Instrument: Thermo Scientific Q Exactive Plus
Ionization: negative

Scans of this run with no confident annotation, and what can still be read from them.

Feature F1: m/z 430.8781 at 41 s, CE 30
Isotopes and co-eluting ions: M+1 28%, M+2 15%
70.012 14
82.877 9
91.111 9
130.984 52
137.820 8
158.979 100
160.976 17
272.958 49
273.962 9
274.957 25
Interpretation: Reads as inorganic or metal-containing ion.

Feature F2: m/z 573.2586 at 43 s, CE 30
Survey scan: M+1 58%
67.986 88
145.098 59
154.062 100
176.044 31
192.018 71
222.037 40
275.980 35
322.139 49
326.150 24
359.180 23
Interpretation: Unknown.

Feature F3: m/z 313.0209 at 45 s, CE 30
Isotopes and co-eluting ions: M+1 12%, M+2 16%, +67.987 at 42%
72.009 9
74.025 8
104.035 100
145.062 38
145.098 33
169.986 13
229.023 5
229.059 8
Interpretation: No confident match or formula.

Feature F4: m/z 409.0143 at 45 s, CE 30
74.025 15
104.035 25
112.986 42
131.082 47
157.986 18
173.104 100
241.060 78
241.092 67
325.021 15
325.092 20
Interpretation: Ranked ion formulas (unconfirmed): C11H15N4O7P2S- (74% of fragment height).

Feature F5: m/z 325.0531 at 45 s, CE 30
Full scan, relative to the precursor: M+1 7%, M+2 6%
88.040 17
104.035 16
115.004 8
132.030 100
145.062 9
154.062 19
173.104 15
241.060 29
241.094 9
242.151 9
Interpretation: Not annotated.

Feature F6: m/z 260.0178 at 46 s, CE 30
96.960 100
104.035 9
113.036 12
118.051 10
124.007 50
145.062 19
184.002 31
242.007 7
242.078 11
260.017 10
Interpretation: Unknown. The spectrum may be mixed.

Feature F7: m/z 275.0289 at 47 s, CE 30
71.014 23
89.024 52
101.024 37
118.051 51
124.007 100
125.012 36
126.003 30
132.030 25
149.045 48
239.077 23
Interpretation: No confident match or formula. The spectrum may be mixed.

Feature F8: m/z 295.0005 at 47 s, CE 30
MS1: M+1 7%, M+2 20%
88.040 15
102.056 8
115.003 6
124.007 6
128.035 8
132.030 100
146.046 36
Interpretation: Ranked ion formulas (unconfirmed): C6H9N4O6P2- (93% of fragment height). The first would be C6H10N4O6P2 as [M-H]-. Under C6H9N4O6P2-: assigned ions: 128.035 C5H6NO3-, 102.056 C4H8NO2-, 88.040 C3H6NO2-.

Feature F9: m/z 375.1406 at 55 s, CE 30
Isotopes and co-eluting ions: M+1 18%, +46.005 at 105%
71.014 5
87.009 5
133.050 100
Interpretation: Best ion formula, uncertain: C15H23N2O9-. This ion alone may not settle the call.
Peak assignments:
- 133.050 C5H9O4-
- 87.009 C3H3O3-
- 71.014 C3H3O2-

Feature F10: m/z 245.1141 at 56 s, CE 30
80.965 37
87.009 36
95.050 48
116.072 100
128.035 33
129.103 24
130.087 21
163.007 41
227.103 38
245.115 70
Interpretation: Best ion formula, uncertain: C10H17N2O5-. Likely class: Carboxylic acids and derivatives. The spectrum may be mixed.
Chance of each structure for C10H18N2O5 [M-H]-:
- gamma-glutamylvaline, CC(C)C(NC(=O)CCC(N)C(=O)O)C(=O)O: 0.20
- 2-amino-5-[[(1S)-1-carboxybutyl]amino]-5-oxopentanoic acid, CCCC(NC(=O)CCC(N)C(=O)O)C(=O)O: 0.06
- H-glu-val-oh, CC(C)C(NC(=O)C(N)CCC(=O)O)C(=O)O: 0.04
- none of these: 0.70
Peak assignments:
- 245.115 C10H17N2O5- (precursor)
- 227.103 C10H15N2O4-
- 130.087 C6H12NO2-
- 129.103 C6H13N2O-
- 128.035 C5H6NO3-
- 116.072 C5H10NO2-
- 95.050 C6H7O-
- 87.009 C3H3O3-

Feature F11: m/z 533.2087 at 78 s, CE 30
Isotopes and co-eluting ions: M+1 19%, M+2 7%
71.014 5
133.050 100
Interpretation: Not annotated.

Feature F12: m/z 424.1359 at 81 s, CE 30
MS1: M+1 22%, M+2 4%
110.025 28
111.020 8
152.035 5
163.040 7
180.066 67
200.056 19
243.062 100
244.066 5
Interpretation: Unknown.

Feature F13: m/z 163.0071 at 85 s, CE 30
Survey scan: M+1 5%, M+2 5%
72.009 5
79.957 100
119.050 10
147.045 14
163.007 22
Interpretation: Best ion formula, uncertain: C5H7O4S-.
Chance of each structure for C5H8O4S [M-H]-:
- 4,4-dimethyl-2,2-dioxooxathiolan-5-one, CC1(C)CS(=O)(=O)OC1=O: 0.12
- penta-1,3-dienyl hydrogen sulfate, CC=CC=COS(=O)(=O)O: 0.06
- 2-oxopent-3-ene-1-sulfonic acid, CC=CC(=O)CS(=O)(=O)O: 0.05
- none of these: 0.77

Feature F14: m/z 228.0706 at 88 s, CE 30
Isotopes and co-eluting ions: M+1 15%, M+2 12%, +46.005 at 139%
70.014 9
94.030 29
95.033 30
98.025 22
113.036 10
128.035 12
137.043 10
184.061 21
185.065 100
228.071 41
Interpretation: The ion is C9H11N2O5-. The selected precursor is its M+1 isotope peak.

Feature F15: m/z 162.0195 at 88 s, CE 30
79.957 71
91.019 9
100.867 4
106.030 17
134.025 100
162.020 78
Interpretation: C8H4NO3-; most likely C8H5NO3 as [M-H]-. No structure assigned.
Peak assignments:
- 162.020 C8H4NO3- (precursor)
- 134.025 C7H4NO2-
- 106.030 C6H4NO-

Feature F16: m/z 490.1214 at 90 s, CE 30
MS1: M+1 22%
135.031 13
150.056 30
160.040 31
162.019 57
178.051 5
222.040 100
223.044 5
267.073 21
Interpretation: Unassigned.

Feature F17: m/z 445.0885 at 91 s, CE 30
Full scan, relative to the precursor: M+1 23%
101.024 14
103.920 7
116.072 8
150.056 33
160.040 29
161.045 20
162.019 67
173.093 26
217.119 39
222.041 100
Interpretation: Best ion formula, uncertain: C20H17N2O10-. This ion alone may not settle the call.
Peak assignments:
- 222.041 C10H8NO5-
- 161.045 C6H9O5-
- 160.040 C9H6NO2-
- 150.056 C8H8NO2-
- 101.024 C4H5O3-

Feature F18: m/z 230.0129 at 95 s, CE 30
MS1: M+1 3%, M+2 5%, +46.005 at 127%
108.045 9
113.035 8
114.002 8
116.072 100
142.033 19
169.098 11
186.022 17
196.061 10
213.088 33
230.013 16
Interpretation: The ion is C8H8NO5S-. This scan alone may not settle the call. Some main peaks are unassigned, so the spectrum may be mixed.

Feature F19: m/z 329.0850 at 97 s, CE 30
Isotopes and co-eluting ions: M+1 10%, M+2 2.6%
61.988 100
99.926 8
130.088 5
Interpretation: Unknown.

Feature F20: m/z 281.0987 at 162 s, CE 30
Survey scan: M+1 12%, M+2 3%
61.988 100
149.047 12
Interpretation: The ion is C9H17N2O8-. This scan alone may not settle the call.

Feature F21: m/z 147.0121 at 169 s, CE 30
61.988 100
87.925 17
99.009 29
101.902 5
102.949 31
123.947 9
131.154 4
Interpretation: Best ion formula, uncertain: C5H7O3S-. This ion alone may not settle the call. Some main peaks are unassigned, so the spectrum may be mixed. The spectrum may be mixed.

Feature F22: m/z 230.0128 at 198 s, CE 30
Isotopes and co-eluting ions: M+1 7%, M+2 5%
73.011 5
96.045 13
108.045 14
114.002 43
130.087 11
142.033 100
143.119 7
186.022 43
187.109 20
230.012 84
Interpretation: Tentatively O=C(O)C1CSC2(C(=O)O)CCC(=O)N12 (C8H9NO5S, [M-H]-). Likely class: Carboxylic acids and derivatives.
Chance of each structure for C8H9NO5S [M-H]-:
- O=C(O)C1CSC2(C(=O)O)CCC(=O)N12: 0.53
- none of these: 0.47
Peak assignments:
- 230.012 C8H8NO5S- (precursor)
- 186.022 C7H8NO3S-
- 142.033 C6H8NOS-
- 114.002 C4H4NOS-
- 108.045 C6H6NO-
- 96.045 C5H6NO-
- 73.011 C3H5S-

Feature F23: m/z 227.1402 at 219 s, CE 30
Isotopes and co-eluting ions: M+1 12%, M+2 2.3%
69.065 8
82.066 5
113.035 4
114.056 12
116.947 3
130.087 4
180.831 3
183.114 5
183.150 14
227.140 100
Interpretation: C11H19N2O3-; most likely C11H20N2O3 as [M-H]-. No structure assigned.
Chance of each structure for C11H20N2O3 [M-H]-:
- Leucylproline, CC(C)CC(N)C(=O)N1CCCC1C(=O)O: 0.30
- H-Ile-Pro-OH, CCC(C)C(N)C(=O)N1CCCC1C(=O)O: 0.22
- Pro-ile, CCC(C)C(NC(=O)C1CCCN1)C(=O)O: 0.04
- none of these: 0.44
Peak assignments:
- 227.140 C11H19N2O3- (precursor)
- 183.150 C10H19N2O-
- 183.114 C9H15N2O2-
- 130.087 C6H12NO2-
- 114.056 C5H8NO2-
- 113.035 C4H5N2O2-
- 82.066 C5H8N-

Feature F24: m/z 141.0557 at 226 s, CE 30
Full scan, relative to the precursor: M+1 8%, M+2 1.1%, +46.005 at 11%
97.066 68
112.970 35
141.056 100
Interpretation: Best ion formula, uncertain: C7H9O3-. This ion alone may not settle the call.
Peak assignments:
- 141.056 C7H9O3- (precursor)
- 97.066 C6H9O-

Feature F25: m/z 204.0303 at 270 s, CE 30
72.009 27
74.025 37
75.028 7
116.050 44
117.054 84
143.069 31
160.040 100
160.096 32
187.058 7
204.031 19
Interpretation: C10H6NO4-; most likely C10H7NO4 as [M-H]-. No structure assigned. The spectrum may be mixed.

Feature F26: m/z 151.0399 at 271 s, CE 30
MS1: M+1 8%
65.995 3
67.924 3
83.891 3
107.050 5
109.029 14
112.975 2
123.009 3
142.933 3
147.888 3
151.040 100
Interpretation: Tentatively 2',4'-dihydroxyacetophenone, CC(=O)c1ccc(O)cc1O (C8H8O3, [M-H]-).
Chance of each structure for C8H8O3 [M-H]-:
- 2',4'-dihydroxyacetophenone, CC(=O)c1ccc(O)cc1O: 0.52
- 3',5'-Dihydroxyacetophenone, CC(=O)c1cc(O)cc(O)c1: 0.12
- Resorcinol monoacetate, CC(=O)Oc1cccc(O)c1: 0.05
- none of these: 0.31
Peak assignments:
- 151.040 C8H7O3- (precursor)
- 109.029 C6H5O2-
- 107.050 C7H7O-

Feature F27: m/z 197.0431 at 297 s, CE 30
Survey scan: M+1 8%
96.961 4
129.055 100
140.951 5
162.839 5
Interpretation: [M+Na-2H]- of C7H12O5, probably 2-Isopropylmalic acid, CC(C)C(O)(CC(=O)O)C(=O)O. Likely class: Fatty Acyls. This ion alone may not settle the call.
Peak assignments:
- 129.055 C6H9O3-

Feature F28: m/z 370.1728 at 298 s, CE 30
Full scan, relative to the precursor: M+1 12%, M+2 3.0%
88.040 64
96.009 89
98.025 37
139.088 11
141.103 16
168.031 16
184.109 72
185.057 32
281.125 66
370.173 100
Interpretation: Unassigned.

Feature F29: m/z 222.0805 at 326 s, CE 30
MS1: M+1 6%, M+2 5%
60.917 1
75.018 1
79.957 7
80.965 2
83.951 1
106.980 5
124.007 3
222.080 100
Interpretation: Reads as inorganic or metal-containing ion.

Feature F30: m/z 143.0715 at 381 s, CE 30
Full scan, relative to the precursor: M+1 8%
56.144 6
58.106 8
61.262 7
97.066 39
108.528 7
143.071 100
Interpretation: Best ion formula, uncertain: C7H11O3-. This ion alone may not settle the call.
Peak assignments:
- 143.071 C7H11O3- (precursor)
- 97.066 C6H9O-

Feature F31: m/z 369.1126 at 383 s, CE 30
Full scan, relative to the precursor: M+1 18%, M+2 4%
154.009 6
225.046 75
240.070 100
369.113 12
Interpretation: Best ion formula, uncertain: C16H21N2O6S-.
Peak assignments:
- 369.113 C16H21N2O6S- (precursor)
- 240.070 C11H14NO3S-
- 225.046 C10H11NO3S-•

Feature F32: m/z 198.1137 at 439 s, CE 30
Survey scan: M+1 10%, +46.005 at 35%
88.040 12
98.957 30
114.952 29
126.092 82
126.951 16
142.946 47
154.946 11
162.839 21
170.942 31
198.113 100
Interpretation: The ion is C10H16NO3-.

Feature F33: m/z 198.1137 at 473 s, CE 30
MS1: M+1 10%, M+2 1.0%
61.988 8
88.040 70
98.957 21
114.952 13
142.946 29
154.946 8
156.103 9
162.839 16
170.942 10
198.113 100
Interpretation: Losses from the precursor: C2H2O to 156.103.

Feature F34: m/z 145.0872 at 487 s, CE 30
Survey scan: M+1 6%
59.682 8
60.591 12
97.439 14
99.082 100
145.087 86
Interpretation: The ion is C7H13O3-. This scan alone may not settle the call.
Peak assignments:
- 145.087 C7H13O3- (precursor)
- 99.082 C6H11O-
